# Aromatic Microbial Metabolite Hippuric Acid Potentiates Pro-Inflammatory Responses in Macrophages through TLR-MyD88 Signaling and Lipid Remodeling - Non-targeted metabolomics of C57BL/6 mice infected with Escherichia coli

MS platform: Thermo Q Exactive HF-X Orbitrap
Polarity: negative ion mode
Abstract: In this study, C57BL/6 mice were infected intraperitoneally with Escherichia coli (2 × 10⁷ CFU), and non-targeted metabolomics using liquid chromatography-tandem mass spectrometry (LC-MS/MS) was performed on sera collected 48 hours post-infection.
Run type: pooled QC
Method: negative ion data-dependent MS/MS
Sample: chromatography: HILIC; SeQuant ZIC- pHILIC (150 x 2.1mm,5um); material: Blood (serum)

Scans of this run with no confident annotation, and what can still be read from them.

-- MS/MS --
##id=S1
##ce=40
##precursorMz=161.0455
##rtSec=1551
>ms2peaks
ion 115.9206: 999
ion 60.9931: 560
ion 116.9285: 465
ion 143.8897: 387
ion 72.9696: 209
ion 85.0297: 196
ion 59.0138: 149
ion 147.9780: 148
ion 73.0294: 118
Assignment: Tentative composition C6H9O5-. The spectrum may be mixed.

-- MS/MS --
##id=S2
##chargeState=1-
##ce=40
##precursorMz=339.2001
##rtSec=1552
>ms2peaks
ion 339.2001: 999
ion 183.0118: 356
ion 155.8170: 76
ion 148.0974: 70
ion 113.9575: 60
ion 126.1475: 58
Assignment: Tentative formulas, best first: C19H31O3S-, score 0.22.

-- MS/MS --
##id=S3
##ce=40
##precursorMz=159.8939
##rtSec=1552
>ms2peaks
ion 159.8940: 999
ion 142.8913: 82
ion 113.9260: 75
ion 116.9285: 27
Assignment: Reads as inorganic or metal-containing ion. Estimated probability 0.80.
